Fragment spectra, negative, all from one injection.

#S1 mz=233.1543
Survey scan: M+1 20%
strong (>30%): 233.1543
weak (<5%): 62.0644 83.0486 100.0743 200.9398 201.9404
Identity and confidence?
Reads as inorganic or metal-containing ion. This scan alone may not settle the call. Retention time: 19.2 min. Collision energy 21.5.

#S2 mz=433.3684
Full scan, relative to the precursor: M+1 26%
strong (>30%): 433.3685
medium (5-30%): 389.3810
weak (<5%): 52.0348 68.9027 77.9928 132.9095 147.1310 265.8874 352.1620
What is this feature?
The ion is C28H49O3-. This scan alone may not settle the call. Retention time: 19.2 min. Collision energy 21.5.

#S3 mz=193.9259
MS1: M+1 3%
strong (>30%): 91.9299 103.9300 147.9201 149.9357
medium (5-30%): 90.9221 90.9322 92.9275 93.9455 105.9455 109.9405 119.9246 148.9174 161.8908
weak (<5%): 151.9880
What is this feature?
Reads as inorganic or metal-containing ion. Retention time: 19.3 min. Collision energy 21.5.

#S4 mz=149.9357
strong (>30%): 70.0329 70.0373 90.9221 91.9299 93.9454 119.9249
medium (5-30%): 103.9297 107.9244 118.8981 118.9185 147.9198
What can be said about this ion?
Reads as inorganic or metal-containing ion. Retention time: 19.3 min. Collision energy 21.5.

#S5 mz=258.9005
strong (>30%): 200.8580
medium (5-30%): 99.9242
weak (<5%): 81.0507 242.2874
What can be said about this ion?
Reads as inorganic or metal-containing ion. Retention time: 19.3 min. Collision energy 21.5.

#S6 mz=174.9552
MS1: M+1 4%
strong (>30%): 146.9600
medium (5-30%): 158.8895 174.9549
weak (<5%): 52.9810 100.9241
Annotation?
Reads as inorganic or metal-containing ion. This scan alone may not settle the call. Retention time: 19.3 min. Collision energy 21.5.

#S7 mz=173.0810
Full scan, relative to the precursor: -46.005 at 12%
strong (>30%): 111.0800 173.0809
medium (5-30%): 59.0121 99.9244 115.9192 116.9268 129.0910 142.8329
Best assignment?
Reads as inorganic or metal-containing ion. This scan alone may not settle the call. Retention time: 19.3 min. Collision energy 21.5.

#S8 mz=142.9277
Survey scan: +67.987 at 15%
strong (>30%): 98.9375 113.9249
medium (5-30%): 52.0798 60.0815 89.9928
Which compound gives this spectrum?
Reads as inorganic or metal-containing ion. Retention time: 19.3 min. Collision energy 21.5.

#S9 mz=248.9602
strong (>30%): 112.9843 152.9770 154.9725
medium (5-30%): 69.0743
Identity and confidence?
Reads as inorganic or metal-containing ion. Retention time: 19.3 min. Collision energy 21.5.

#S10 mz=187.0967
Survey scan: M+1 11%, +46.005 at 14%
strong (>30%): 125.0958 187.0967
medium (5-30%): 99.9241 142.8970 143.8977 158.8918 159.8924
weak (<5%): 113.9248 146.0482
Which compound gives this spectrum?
Reads as inorganic or metal-containing ion. This scan alone may not settle the call. Retention time: 19.3 min. Collision energy 21.5.

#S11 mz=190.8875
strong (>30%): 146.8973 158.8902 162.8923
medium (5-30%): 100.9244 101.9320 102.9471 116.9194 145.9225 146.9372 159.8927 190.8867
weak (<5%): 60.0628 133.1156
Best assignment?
Reads as inorganic or metal-containing ion. The spectrum may be mixed. Retention time: 19.3 min. Collision energy 21.5.

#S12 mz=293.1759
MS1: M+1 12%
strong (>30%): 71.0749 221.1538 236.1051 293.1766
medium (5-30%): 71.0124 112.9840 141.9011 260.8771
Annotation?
Ion C17H25O4-, likely [M-H]- of C17H26O4; structure open. This scan alone may not settle the call. Retention time: 19.3 min. Collision energy 21.5.

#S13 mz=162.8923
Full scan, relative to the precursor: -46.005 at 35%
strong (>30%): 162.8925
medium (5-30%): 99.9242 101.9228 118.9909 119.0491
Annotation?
Reads as inorganic or metal-containing ion. This scan alone may not settle the call. Retention time: 19.3 min. Collision energy 21.5.

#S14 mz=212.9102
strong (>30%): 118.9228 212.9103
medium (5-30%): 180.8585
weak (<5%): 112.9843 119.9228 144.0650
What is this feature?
Reads as inorganic or metal-containing ion. Retention time: 19.4 min. Collision energy 21.5.

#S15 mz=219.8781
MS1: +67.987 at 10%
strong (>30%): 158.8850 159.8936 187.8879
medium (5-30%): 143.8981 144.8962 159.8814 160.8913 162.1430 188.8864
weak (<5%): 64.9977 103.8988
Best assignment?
Reads as inorganic or metal-containing ion. Retention time: 19.4 min. Collision energy 21.5.

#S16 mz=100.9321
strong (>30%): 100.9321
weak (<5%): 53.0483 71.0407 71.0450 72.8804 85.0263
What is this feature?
Reads as inorganic or metal-containing ion. This scan alone may not settle the call. Retention time: 19.4 min. Collision energy 21.5.

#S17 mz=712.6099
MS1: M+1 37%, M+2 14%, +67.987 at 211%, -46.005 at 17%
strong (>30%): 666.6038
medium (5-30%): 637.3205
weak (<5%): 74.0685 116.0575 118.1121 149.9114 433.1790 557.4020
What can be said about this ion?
Precursor loses CH2O2 to 666.6038. Ion formula probably C42H82NO7-. Class: Sphingolipids. Retention time: 19.4 min. Collision energy 21.5.

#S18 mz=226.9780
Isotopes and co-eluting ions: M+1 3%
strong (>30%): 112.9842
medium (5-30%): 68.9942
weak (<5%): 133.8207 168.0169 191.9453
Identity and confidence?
Reads as inorganic or metal-containing ion. Retention time: 19.4 min. Collision energy 21.5.

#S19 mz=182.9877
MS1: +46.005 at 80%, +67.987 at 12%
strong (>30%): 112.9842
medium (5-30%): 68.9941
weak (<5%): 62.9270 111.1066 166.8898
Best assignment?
Reads as inorganic or metal-containing ion. This scan alone may not settle the call. Retention time: 19.4 min. Collision energy 21.5.

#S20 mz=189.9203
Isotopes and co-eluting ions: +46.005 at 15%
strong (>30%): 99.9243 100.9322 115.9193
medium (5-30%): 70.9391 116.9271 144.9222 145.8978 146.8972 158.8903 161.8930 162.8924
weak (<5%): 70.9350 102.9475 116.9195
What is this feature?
Reads as inorganic or metal-containing ion. Retention time: 19.4 min. Collision energy 21.5.

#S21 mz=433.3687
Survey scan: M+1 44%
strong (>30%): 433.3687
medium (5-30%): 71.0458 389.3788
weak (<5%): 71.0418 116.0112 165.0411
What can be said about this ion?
Precursor loses CO2 to 389.3788. Ion formula probably C28H49O3-. Retention time: 19.4 min. Collision energy 21.5.

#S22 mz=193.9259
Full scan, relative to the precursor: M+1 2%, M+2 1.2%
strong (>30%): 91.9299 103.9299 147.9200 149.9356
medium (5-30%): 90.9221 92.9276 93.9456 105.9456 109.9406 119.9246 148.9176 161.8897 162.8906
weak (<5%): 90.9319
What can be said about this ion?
Reads as inorganic or metal-containing ion. Retention time: 19.4 min. Collision energy 21.5.

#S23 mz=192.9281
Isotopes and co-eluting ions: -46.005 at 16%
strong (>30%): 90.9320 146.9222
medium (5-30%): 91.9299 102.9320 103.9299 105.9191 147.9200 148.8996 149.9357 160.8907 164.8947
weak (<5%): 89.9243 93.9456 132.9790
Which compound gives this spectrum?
Reads as inorganic or metal-containing ion. Retention time: 19.4 min. Collision energy 21.5.

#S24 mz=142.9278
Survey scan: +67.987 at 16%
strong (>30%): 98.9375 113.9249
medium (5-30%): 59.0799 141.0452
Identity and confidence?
Reads as inorganic or metal-containing ion. Retention time: 19.4 min. Collision energy 21.5.

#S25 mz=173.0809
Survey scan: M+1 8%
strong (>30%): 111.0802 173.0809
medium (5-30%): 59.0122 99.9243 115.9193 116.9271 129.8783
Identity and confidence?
Reads as inorganic or metal-containing ion. This scan alone may not settle the call. Retention time: 19.4 min. Collision energy 21.5.

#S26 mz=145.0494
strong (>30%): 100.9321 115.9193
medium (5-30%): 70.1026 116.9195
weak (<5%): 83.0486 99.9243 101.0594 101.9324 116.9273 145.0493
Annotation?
Reads as inorganic or metal-containing ion. The spectrum may be mixed. Retention time: 19.5 min. Collision energy 21.5.

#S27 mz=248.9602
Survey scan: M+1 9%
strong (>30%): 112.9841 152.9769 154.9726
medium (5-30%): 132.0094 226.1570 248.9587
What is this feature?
Reads as inorganic or metal-containing ion. Retention time: 19.5 min. Collision energy 21.5.

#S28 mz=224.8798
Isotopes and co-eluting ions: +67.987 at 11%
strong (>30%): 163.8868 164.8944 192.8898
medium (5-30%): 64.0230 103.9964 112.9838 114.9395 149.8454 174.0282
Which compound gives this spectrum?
Reads as inorganic or metal-containing ion. Retention time: 19.5 min. Collision energy 21.5.

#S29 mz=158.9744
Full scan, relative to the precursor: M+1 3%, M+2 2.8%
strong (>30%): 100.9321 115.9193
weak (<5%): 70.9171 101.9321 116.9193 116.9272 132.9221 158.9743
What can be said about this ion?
Reads as inorganic or metal-containing ion. Retention time: 19.5 min. Collision energy 21.5.

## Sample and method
Species: Solanum lycopersicum
MS platform: Thermo Q Exactive Plus Orbitrap
Run details: strain: Moneymaker; method: C30 reversed phase, negative mode; treatment: control (no waterlogging); material: roots; extract: isopropanol/chloroform/methanol lipid extraction; chromatography: Reversed phase; Thermo Accucore C30 (150 x 2.1mm,2.6um)
Project: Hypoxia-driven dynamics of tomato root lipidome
